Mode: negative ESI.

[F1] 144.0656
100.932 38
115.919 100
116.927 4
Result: Likely inorganic or metal-containing ion. Confidence 0.80. Eluted at 0.3 min. Collision energy 21.5.

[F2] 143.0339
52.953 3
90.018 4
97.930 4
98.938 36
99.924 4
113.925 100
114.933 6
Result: Likely inorganic or metal-containing ion. Confidence 0.80. The spectrum may be mixed. Eluted at 0.3 min. Collision energy 21.5.

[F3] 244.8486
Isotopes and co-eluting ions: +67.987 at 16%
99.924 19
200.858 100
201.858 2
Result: Likely inorganic or metal-containing ion. A better scan would help confirm this. Confidence 0.78. Eluted at 0.3 min. Collision energy 21.5.

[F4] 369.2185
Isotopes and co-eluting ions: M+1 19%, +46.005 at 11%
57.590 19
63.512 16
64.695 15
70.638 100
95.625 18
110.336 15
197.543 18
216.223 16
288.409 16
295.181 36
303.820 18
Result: Tentative composition C22H29N2O3-. A better scan would help confirm this. Much of the strong signal is not assigned to this ion. Eluted at 0.3 min. Collision energy 21.5.

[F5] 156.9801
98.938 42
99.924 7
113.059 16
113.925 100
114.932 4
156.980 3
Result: Likely inorganic or metal-containing ion. Confidence 0.80. Eluted at 0.3 min. Collision energy 21.5.

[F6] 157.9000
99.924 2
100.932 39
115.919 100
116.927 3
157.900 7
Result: Likely inorganic or metal-containing ion. Confidence 0.80. Eluted at 0.3 min. Collision energy 21.5.

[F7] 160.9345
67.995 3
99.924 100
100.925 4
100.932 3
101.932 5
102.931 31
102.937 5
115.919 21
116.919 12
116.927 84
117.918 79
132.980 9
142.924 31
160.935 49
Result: Likely inorganic or metal-containing ion. Confidence 0.80. The spectrum may be mixed. Eluted at 0.3 min. Collision energy 21.5.

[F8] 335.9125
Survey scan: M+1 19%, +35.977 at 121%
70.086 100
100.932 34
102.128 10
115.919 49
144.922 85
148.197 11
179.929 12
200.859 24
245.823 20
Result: Likely inorganic or metal-containing ion. Confidence 0.80. Eluted at 0.3 min. Collision energy 21.5.

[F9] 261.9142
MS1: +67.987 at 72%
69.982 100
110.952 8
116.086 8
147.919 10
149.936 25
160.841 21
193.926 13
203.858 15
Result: Likely inorganic or metal-containing ion. Confidence 0.80. Eluted at 0.3 min. Collision energy 21.5.

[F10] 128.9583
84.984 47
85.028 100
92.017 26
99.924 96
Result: Likely inorganic or metal-containing ion. A better scan would help confirm this. Confidence 0.78. The spectrum may be mixed. Eluted at 0.3 min. Collision energy 21.5.

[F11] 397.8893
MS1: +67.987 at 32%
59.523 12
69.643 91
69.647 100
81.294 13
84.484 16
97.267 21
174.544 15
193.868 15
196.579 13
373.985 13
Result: Likely inorganic or metal-containing ion. A better scan would help confirm this. Confidence 0.78. Eluted at 0.4 min. Collision energy 21.5.

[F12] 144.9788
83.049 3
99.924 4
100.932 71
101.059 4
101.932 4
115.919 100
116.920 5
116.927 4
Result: Likely inorganic or metal-containing ion. Confidence 0.80. The spectrum may be mixed. Eluted at 0.4 min. Collision energy 21.5.

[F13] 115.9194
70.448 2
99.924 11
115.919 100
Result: Likely inorganic or metal-containing ion. A better scan would help confirm this. Confidence 0.78. Eluted at 0.4 min. Collision energy 21.5.

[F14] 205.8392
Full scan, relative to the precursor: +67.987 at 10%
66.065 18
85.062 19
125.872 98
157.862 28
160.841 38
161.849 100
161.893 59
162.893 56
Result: Likely inorganic or metal-containing ion. Confidence 0.80. Eluted at 0.4 min. Collision energy 21.5.

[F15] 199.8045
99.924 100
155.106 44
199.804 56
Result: Likely inorganic or metal-containing ion. A better scan would help confirm this. Confidence 0.78. The spectrum may be mixed. Eluted at 0.4 min. Collision energy 21.5.

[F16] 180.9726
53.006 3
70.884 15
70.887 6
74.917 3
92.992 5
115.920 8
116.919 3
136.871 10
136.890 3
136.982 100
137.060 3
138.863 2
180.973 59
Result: Likely inorganic or metal-containing ion. Confidence 0.80. Eluted at 0.4 min. Collision energy 21.5.

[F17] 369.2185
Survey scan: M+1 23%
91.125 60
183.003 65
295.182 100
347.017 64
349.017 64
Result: Tentative composition C22H29N2O3-. A better scan would help confirm this. Much of the strong signal is not assigned to this ion. Eluted at 0.5 min. Collision energy 21.5.

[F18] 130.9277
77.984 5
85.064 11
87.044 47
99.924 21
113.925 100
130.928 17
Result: Likely inorganic or metal-containing ion. Confidence 0.80. Eluted at 0.5 min. Collision energy 21.5.

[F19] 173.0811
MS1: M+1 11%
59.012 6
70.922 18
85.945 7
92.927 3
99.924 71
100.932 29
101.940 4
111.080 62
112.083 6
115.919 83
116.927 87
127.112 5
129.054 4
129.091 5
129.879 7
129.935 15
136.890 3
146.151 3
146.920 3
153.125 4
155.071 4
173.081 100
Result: Likely inorganic or metal-containing ion. Confidence 0.80. Eluted at 0.5 min. Collision energy 21.5.

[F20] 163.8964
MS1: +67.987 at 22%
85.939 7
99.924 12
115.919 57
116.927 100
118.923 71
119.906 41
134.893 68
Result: Likely inorganic or metal-containing ion. Confidence 0.80. Eluted at 0.5 min. Collision energy 21.5.

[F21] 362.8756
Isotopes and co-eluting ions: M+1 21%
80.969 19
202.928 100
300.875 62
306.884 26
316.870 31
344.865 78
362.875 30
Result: Likely inorganic or metal-containing ion. Confidence 0.80. Eluted at 0.5 min. Collision energy 21.5.

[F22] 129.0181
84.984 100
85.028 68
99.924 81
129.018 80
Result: Likely inorganic or metal-containing ion. A better scan would help confirm this. Confidence 0.78. The spectrum may be mixed. Eluted at 0.5 min. Collision energy 21.5.

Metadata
Sample origin: Solanum lycopersicum
MS platform: Thermo Q Exactive Plus Orbitrap
Study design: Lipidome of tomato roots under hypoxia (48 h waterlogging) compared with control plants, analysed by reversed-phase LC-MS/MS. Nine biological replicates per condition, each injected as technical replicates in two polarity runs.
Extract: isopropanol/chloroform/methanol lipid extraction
Method: C30 reversed phase, negative mode
Treatment: hypoxia (48 h waterlogging)
Strain: Moneymaker
Material: roots
Study: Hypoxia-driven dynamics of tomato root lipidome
